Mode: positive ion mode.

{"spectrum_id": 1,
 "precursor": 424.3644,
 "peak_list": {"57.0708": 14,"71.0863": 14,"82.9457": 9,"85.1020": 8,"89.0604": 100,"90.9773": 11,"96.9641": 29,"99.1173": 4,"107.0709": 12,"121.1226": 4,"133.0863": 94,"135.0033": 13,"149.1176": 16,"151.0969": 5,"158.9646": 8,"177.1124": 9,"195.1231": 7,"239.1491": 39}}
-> [M+NH4]+ of C22H46O6; probably Laureth-5, CCCCCCCCCCCCOCCOCCOCCOCCOCCO or a near isomer. Class: Organooxygen compounds. (p = 0.74). Elutes at 1506 s. Collision energy 27.5.
Assigned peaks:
m/z 239.1491 C10H23O6+
m/z 195.1231 C8H19O5+
m/z 151.0969 C6H15O4+
m/z 149.1176 C7H17O3+
m/z 107.0709 C4H11O3+
m/z 99.1173 C7H15+
m/z 85.1020 C6H13+
m/z 71.0863 C5H11+
m/z 57.0708 C4H9+
Possible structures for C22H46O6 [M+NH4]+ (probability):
Laureth-5, CCCCCCCCCCCCOCCOCCOCCOCCOCCO (0.28)
CCCCCCCCCCC(C)OCCOCCOCCOCCOCCO (0.17)
CCCCCCCCCC(CC)OCCOCCOCCOCCOCCO (0.09)
CCCCCCCC(CCCC)OCCOCCOCCOCCOCCO (0.04)
none of these (0.42)

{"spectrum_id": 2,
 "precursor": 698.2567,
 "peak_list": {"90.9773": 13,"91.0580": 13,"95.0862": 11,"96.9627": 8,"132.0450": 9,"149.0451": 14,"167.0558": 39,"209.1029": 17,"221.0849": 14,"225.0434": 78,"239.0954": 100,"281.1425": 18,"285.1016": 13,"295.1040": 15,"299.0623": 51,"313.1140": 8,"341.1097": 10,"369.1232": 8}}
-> Likely siloxane background ion. (p = 0.95). Elutes at 1538 s. Collision energy 27.5.

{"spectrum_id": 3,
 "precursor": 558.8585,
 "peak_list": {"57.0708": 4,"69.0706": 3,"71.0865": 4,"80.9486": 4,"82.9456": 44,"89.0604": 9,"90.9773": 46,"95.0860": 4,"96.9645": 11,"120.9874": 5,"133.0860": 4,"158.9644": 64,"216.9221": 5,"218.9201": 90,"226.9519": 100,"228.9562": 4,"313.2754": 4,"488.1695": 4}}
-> Likely inorganic or metal-containing ion. (p = 0.80). Elutes at 1835 s. Collision energy 27.5.

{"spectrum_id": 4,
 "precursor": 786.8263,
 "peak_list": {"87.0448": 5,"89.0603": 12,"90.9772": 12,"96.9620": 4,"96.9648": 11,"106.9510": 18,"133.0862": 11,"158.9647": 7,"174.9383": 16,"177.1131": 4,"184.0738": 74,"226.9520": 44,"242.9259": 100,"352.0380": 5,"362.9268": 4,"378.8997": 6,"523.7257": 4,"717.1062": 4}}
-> Fragments with one fitting formula: 133.0862 C6H13O3+, 89.0603 C4H9O2+, 87.0448 C4H7O2+. No formula scored well. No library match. Elutes at 1965 s. Collision energy 27.5.

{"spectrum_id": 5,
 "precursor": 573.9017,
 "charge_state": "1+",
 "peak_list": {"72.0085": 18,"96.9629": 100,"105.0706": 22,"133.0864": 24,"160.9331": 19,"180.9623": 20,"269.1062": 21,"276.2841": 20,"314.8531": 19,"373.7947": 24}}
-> Fragments with one fitting formula: 133.0864 C6H13O3+, 105.0706 C8H9+, 72.0085 C2H2NO2+. Commonly read as 133.0864 (polyethylene glycol unit), though other structures fit. No formula scored well. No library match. Elutes at 2057 s. Collision energy 27.5.

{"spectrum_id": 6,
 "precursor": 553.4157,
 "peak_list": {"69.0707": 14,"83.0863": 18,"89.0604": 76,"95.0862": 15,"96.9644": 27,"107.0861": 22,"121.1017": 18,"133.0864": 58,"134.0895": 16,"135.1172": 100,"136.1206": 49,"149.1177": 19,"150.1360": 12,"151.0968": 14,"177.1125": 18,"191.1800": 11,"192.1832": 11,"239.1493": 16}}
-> Fragments with one fitting formula: 151.0968 C6H15O4+, 149.1177 C7H17O3+, 135.1172 C10H15+, 133.0864 C6H13O3+, 121.1017 C9H13+, 107.0861 C8H11+, 95.0862 C7H11+, 89.0604 C4H9O2+, 83.0863 C6H11+. Commonly read as 133.0864 (polyethylene glycol unit), 89.0604 (polyethylene glycol unit), though other structures fit. No formula scored well. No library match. Elutes at 2058 s. Collision energy 27.5.

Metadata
Organism: Homo sapiens
Acquired on: Thermo Q Exactive Orbitrap
Study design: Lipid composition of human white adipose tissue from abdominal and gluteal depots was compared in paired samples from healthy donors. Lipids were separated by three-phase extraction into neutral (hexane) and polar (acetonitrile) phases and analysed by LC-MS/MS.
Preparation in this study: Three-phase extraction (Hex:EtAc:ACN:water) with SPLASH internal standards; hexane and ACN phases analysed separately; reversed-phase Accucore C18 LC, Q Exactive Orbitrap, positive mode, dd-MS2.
Material: adipose tissue
Extract: acetonitrile phase (polar lipids)
Clinical group: healthy
Sample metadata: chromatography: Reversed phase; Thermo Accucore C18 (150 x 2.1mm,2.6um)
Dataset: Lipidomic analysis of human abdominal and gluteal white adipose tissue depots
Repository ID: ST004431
